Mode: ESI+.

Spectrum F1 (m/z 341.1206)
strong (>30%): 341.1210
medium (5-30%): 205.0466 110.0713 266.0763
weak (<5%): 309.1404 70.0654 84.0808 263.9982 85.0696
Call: By mass alone: 110.0713 C5H8N3+, 84.0808 C5H10N+, 70.0654 C4H8N+. Commonly read as 110.0713 (histidine immonium), 84.0808 (lysine or pipecolate immonium), 70.0654 (proline immonium), though other structures fit. No formula scored well. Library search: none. It comes off at 30 s.

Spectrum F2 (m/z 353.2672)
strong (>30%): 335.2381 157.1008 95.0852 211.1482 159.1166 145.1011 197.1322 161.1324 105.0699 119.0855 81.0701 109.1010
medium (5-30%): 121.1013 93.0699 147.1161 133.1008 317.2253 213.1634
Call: Ion formula probably C21H37O4+. It comes off at 294 s.
Peak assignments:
- 81.0701: C6H9+
- 93.0699: C7H9+
- 95.0852: C7H11+
- 105.0699: C8H9+
- 109.1010: C8H13+
- 119.0855: C9H11+
- 121.1013: C9H13+
- 133.1008: C10H13+
- 145.1011: C11H13+
- 147.1161: C11H15+
- 157.1008: C12H13+
- 159.1166: C12H15+
- 161.1324: C12H17+

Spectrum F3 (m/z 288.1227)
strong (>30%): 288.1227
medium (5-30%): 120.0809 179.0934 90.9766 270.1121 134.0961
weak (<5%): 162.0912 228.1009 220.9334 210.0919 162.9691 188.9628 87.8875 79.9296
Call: C16H18NO4+; most likely C16H17NO4 as [M+H]+. No structure assigned. It comes off at 237 s.
Peak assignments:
- 120.0809: C8H10N+
- 134.0961: C9H12N+
- 162.0912: C10H12NO+
- 179.0934: C10H13NO2+•
- 210.0919: C14H12NO+ loss of C2H6O3
- 228.1009: C14H14NO2+ loss of C2H4O2
- 270.1121: C16H16NO3+ loss of H2O
- 288.1227: precursor
Possible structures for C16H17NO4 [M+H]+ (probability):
- 9% Noroxymorphone, O=C1CCC2(O)C3Cc4ccc(O)c5c4C2(CCN3)C1O5
- 4% Hamayne, OC1C=CC23c4cc5c(cc4CN(CC2O)C3C1)OCO5
- 87% none of these

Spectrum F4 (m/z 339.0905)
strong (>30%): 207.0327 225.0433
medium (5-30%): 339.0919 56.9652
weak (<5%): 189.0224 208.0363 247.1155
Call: Likely siloxane background ion. It comes off at 220 s.

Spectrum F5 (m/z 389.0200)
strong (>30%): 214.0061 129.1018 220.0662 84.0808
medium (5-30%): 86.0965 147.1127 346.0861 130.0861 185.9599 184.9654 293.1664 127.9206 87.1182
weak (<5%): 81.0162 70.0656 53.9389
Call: Ranked ion formulas (unconfirmed): C14H14ClN2O7S+ (67% of fragment height). The first would be C14H13ClN2O7S as [M+H]+. Assuming C14H14ClN2O7S+: peaks explained: 84.0808 C5H10N+, 70.0656 C4H8N+. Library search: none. It comes off at 16 s.

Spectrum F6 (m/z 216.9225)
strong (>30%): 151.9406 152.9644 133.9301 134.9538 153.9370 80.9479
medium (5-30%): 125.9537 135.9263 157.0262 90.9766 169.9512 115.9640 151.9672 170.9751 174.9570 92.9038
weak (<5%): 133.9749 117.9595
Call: Likely inorganic or metal-containing ion. It comes off at 712 s.

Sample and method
Sample origin: Rattus
Mass spectrometer: Q Exactive
Preparation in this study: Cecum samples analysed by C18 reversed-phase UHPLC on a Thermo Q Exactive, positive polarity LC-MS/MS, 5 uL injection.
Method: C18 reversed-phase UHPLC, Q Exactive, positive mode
Material: cecum
Dataset: SEED - Rat Cecum
Accession: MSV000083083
